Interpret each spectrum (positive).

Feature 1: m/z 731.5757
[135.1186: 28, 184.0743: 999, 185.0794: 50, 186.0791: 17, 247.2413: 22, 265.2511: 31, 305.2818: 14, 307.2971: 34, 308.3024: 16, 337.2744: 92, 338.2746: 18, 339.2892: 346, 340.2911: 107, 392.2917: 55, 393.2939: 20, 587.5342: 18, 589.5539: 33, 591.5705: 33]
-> The ion is C41H81NO7P+. What was isolated is the M+1 isotope of that ion. (p = 0.95). It comes off at 9.4 min.

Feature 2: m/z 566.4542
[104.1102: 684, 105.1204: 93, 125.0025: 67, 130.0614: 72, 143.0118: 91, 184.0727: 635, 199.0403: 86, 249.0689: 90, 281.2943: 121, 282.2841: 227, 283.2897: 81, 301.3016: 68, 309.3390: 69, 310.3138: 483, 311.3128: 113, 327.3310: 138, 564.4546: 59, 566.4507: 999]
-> The ion is C30H65NO6P+. This scan alone may not settle the call. Much of the strong signal is not assigned to this ion. It comes off at 9.4 min.

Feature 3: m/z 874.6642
[146.9847: 70 "C4H4O4P+", 184.0737: 999 "C5H15NO4P+", 185.0737: 64, 222.1257: 20, 425.2039: 22, 592.4857: 23, 639.5269: 23, 671.6371: 19, 808.6027: 19, 815.5079: 19, 815.5769: 34, 815.6195: 21, 817.5959: 124 "C48H84NO7P+•", 818.6043: 35, 838.6685: 22, 872.6431: 55, 872.7135: 34, 874.6642: 161 "C52H93NO7P+ (precursor)"]
-> Tentatively the lipid PC O-44:7 (C52H92NO7P, [M+H]+). This scan alone may not settle the call. (p = 0.68). It comes off at 9.4 min.

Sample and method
Source: Homo sapiens
MS platform: maXis
Material: sputum
Clinical group: cystic fibrosis
Method: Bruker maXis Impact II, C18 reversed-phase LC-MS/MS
Extract: ethyl acetate and methanol
Project: Longitudinal CF Sputum Samples
